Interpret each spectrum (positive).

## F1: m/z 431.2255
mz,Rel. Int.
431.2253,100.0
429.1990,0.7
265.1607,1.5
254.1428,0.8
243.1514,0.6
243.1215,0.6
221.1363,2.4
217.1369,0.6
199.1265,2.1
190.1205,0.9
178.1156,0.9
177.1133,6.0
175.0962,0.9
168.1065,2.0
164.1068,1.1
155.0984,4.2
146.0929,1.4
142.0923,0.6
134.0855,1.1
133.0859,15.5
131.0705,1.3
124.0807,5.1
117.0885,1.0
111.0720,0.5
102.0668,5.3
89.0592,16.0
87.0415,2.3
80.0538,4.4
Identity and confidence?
C19H36NaO9+; most likely C19H36O9 as [M+Na]+. No structure assigned. This ion alone may not settle the call. (p = 0.87). RT = 3.7 min.
Peaks: 431.2253: precursor; 175.0962: C8H15O4+; 133.0859: C6H13O3+; 131.0705: C6H11O3+; 89.0592: C4H9O2+

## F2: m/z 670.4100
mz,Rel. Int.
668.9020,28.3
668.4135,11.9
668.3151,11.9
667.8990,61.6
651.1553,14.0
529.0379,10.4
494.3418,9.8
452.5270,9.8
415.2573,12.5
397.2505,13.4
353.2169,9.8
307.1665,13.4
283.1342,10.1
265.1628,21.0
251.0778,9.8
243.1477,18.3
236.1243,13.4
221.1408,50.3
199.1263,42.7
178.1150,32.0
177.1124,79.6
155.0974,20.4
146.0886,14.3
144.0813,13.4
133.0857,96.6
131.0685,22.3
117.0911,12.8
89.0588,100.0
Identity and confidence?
Fragments with one fitting formula: 144.0813 C10H10N+, 117.0911 C6H13O2+, 89.0588 C4H9O2+. Often a marker: 89.0588 (polyethylene glycol unit); isomers are possible. Formula: undetermined. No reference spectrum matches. RT = 3.7 min

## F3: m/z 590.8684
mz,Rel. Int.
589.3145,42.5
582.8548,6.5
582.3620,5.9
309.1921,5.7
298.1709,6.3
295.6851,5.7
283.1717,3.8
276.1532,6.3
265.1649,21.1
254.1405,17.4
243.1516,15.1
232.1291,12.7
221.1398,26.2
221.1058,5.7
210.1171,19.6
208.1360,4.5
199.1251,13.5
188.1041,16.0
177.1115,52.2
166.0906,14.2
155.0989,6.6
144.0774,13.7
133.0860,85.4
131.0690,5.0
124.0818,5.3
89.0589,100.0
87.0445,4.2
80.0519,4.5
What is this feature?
Fragments with one fitting formula: 133.0860 C6H13O3+, 89.0589 C4H9O2+. Often a marker: 133.0860 (polyethylene glycol unit), 89.0589 (polyethylene glycol unit); isomers are possible. Formula: undetermined. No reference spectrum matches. RT = 3.6 min

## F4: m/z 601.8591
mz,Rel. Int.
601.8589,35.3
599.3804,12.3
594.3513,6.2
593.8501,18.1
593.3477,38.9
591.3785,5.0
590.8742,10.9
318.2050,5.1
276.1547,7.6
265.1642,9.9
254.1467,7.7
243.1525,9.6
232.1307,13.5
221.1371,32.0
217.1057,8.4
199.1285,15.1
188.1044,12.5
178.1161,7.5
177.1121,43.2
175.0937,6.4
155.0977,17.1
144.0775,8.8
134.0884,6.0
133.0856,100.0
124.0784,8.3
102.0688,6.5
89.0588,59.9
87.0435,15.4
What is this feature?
Fragments with one fitting formula: 89.0588 C4H9O2+, 87.0435 C4H7O2+. Often a marker: 89.0588 (polyethylene glycol unit); isomers are possible. Formula: undetermined. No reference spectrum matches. RT = 3.6 min

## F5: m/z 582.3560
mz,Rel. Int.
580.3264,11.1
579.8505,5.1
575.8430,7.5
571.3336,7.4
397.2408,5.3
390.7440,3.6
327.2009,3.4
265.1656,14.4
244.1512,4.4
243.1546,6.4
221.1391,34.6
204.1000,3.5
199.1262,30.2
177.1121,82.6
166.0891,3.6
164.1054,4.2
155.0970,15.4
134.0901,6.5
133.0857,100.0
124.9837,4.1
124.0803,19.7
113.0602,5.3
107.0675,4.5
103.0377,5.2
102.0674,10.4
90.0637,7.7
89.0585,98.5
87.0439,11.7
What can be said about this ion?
Fragments with one fitting formula: 113.0602 C6H9O2+, 89.0585 C4H9O2+, 87.0439 C4H7O2+. Often a marker: 89.0585 (polyethylene glycol unit); isomers are possible. Formula: undetermined. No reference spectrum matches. RT = 3.6 min

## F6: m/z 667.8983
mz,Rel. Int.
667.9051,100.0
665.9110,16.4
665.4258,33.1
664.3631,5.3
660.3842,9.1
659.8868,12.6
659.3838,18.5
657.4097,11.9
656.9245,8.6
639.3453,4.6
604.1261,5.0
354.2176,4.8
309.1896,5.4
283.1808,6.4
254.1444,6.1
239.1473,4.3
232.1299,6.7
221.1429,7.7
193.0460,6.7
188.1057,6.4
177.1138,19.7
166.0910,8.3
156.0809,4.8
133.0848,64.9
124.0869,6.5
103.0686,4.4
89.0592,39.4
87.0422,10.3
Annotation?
Fragments with one fitting formula: 156.0809 C11H10N+, 89.0592 C4H9O2+. Often a marker: 89.0592 (polyethylene glycol unit); isomers are possible. Formula: undetermined. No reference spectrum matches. RT = 3.7 min

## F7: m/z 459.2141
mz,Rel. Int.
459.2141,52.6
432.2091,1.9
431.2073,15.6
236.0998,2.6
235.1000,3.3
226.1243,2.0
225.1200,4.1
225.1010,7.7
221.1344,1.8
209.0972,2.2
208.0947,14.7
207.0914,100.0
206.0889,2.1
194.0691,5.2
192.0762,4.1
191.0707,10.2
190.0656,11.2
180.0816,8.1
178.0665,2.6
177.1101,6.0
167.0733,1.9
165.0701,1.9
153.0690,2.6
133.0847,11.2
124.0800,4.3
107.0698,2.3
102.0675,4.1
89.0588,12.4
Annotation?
C25H27N6O3+; most likely C25H26N6O3 as [M+H]+. No structure assigned. Class: Benzene and substituted derivatives. (p = 0.94). RT = 3.8 min.
Structure candidates for C25H26N6O3 [M+H]+, most likely first: CCCCc1nc(C)c(CC(=O)O)c(=O)n1Cc1ccc(-c2ccccc2-c2nn[nH]n2)cc1 0.30; CC(=O)CCC1=NC2(CCC(O)C2)C(=O)N1Cc1ccc(-c2ccccc2-c2nn[nH]n2)cc1 0.24; other 0.46
Peaks: 459.2141: precursor; 225.1010: C14H13N2O+; 207.0914: C14H11N2+; 191.0707: C11H11O3+; 190.0656: C14H8N+

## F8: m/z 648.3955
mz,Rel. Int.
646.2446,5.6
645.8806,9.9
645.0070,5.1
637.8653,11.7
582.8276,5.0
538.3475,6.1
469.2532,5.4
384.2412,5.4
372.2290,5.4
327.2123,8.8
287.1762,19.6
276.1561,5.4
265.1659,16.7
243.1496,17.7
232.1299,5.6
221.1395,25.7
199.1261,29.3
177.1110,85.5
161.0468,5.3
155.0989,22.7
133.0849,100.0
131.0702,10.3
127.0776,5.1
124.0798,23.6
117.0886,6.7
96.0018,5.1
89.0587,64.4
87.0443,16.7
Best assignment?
Tentative composition C32H58NO12+. This scan alone may not settle the call. (p = 0.78). RT = 3.7 min.
Peaks: 265.1659: C15H23NO3+•; 221.1395: C13H19NO2+•; 177.1110: C8H17O4+; 133.0849: C6H13O3+; 131.0702: C6H11O3+; 89.0587: C4H9O2+; 87.0443: C4H7O2+

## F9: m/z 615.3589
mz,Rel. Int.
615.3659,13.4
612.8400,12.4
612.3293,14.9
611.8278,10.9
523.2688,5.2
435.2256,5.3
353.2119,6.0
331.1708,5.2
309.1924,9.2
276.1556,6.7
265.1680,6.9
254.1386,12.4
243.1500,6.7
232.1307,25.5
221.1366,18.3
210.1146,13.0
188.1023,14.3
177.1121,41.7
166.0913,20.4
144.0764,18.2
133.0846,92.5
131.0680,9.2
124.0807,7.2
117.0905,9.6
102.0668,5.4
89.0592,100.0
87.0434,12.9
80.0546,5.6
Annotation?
Tentative composition C28H55O14+. This ion alone may not settle the call. RT = 3.6 min

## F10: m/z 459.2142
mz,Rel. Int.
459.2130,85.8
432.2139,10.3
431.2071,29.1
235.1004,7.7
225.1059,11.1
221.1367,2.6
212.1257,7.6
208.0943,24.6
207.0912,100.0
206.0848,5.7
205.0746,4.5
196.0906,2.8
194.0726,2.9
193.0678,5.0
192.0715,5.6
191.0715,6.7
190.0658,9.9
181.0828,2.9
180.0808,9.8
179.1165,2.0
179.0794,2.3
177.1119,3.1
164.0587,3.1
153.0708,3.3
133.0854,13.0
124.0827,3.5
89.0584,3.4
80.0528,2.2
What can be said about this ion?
C25H27N6O3+; most likely C25H26N6O3 as [M+H]+. No structure assigned. Class: Benzene and substituted derivatives. (p = 0.94). RT = 3.8 min.
Structure candidates for C25H26N6O3 [M+H]+, most likely first: CCCCc1nc(C)c(CC(=O)O)c(=O)n1Cc1ccc(-c2ccccc2-c2nn[nH]n2)cc1 0.30; CC(=O)CCC1=NC2(CCC(O)C2)C(=O)N1Cc1ccc(-c2ccccc2-c2nn[nH]n2)cc1 0.24; other 0.46
Peaks: 459.2130: precursor; 207.0912: C14H11N2+; 205.0746: C14H9N2+; 190.0658: C14H8N+; 180.0808: C13H10N+

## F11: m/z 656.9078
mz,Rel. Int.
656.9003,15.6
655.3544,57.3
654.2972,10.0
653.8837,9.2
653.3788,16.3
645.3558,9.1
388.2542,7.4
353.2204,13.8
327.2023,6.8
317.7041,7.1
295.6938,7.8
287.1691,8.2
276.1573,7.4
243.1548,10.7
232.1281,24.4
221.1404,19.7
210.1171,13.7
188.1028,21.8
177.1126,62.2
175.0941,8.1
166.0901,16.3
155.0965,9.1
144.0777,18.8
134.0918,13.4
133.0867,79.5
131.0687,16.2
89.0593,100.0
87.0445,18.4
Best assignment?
Fragments with one fitting formula: 133.0867 C6H13O3+, 89.0593 C4H9O2+, 87.0445 C4H7O2+. Often a marker: 133.0867 (polyethylene glycol unit), 89.0593 (polyethylene glycol unit); isomers are possible. Formula: undetermined. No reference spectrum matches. RT = 3.7 min

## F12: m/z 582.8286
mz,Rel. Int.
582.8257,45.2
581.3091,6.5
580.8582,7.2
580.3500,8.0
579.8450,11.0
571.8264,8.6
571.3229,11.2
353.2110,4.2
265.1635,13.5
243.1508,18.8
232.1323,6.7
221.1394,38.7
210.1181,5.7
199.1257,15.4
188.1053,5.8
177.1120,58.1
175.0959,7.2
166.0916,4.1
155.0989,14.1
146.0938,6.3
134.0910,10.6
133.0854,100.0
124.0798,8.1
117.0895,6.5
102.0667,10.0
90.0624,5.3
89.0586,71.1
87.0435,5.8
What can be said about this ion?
Fragments with one fitting formula: 89.0586 C4H9O2+, 87.0435 C4H7O2+. Often a marker: 89.0586 (polyethylene glycol unit); isomers are possible. Formula: undetermined. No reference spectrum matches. RT = 3.6 min

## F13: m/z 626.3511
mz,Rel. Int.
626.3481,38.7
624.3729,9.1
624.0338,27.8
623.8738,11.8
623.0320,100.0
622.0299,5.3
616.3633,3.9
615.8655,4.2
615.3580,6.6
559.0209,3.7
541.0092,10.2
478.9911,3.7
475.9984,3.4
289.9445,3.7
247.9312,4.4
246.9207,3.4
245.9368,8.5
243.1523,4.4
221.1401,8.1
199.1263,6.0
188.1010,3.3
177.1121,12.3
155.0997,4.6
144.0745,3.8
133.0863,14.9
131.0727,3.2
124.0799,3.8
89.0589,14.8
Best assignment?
Tentative composition C30H53NNaO11+. This ion alone may not settle the call. Much of the strong signal is not assigned to this ion. RT = 3.7 min

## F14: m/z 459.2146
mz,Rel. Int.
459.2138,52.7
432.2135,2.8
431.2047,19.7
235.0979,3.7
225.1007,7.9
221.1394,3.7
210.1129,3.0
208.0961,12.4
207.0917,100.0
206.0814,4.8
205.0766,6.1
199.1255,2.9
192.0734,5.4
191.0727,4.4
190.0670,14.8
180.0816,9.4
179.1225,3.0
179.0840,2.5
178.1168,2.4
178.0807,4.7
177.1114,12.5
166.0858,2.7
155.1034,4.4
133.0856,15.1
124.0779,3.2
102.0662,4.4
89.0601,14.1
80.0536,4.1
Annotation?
C25H27N6O3+; most likely C25H26N6O3 as [M+H]+. No structure assigned. Class: Benzene and substituted derivatives. (p = 0.93). RT = 3.7 min.
Structure candidates for C25H26N6O3 [M+H]+, most likely first: CCCCc1nc(C)c(CC(=O)O)c(=O)n1Cc1ccc(-c2ccccc2-c2nn[nH]n2)cc1 0.30; CC(=O)CCC1=NC2(CCC(O)C2)C(=O)N1Cc1ccc(-c2ccccc2-c2nn[nH]n2)cc1 0.24; other 0.46
Peaks: 459.2138: precursor; 207.0917: C14H11N2+; 206.0814: C11H12NO3+; 205.0766: C14H9N2+; 102.0662: C3H8N3O+

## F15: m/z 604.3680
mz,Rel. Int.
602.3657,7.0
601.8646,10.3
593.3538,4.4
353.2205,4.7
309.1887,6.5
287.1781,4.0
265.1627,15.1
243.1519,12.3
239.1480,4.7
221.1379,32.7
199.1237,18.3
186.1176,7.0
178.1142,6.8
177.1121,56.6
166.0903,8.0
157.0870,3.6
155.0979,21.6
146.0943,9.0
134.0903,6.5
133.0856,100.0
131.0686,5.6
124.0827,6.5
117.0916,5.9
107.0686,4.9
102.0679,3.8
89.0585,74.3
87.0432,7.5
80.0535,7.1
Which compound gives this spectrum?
Tentative composition C30H54NO11+. This scan alone may not settle the call. (p = 0.89). RT = 3.7 min.
Peaks: 309.1887: C14H29O7+; 287.1781: C22H23+; 265.1627: C12H25O6+; 239.1480: C10H23O6+; 221.1379: C10H21O5+; 177.1121: C8H17O4+; 133.0856: C6H13O3+; 117.0916: C6H13O2+; 89.0585: C4H9O2+; 87.0432: C4H7O2+

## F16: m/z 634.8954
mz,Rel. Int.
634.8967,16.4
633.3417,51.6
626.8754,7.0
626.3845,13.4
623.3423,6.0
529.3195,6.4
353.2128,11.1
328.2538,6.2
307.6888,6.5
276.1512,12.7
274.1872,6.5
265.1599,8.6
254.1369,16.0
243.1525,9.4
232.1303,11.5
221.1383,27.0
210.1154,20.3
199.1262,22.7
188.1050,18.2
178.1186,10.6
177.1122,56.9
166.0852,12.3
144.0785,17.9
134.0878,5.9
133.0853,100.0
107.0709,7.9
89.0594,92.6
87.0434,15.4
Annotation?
Fragments with one fitting formula: 107.0709 C4H11O3+, 89.0594 C4H9O2+, 87.0434 C4H7O2+. Often a marker: 89.0594 (polyethylene glycol unit); isomers are possible. Formula: undetermined. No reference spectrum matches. RT = 3.7 min

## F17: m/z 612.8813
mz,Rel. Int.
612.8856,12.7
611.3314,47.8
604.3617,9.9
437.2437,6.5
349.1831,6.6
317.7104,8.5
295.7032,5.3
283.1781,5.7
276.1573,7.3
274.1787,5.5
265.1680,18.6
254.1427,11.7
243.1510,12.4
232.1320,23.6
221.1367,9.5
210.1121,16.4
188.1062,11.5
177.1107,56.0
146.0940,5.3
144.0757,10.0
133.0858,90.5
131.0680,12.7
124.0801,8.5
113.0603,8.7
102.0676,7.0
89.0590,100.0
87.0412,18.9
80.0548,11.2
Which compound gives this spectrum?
Fragments with one fitting formula: 144.0757 C5H10N3O2+, 113.0603 C6H9O2+, 89.0590 C4H9O2+. Often a marker: 89.0590 (polyethylene glycol unit); isomers are possible. Formula: undetermined. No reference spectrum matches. RT = 3.6 min

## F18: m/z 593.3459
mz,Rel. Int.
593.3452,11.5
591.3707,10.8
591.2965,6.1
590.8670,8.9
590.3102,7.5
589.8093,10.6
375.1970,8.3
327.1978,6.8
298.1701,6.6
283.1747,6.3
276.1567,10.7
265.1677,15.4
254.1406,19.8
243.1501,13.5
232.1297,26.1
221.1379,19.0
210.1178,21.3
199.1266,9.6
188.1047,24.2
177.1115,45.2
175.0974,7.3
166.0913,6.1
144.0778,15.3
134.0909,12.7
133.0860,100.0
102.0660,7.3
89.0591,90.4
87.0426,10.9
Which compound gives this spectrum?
Fragments with one fitting formula: 133.0860 C6H13O3+, 89.0591 C4H9O2+. Often a marker: 133.0860 (polyethylene glycol unit), 89.0591 (polyethylene glycol unit); isomers are possible. Formula: undetermined. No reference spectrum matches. RT = 3.6 min

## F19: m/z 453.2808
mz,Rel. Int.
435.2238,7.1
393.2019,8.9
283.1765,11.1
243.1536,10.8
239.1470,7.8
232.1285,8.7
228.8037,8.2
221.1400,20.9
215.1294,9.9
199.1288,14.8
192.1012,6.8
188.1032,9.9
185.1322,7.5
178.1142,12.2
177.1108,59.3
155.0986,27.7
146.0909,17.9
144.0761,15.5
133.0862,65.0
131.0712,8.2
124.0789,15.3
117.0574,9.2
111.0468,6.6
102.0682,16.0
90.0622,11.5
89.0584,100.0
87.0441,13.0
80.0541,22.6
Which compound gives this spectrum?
Fragments with one fitting formula: 144.0761 C5H10N3O2+, 133.0862 C6H13O3+, 87.0441 C4H7O2+. Often a marker: 133.0862 (polyethylene glycol unit); isomers are possible. Formula: undetermined. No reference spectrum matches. RT = 3.7 min

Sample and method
Organism or sample type: Homo sapiens
Instrument: maXis
Study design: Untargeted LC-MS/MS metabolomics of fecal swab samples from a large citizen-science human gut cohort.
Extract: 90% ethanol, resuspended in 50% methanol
Clinical group: unhealthy (not otherwise specified)
Material: feces
Title: AmericanGut3K dataset
Accession: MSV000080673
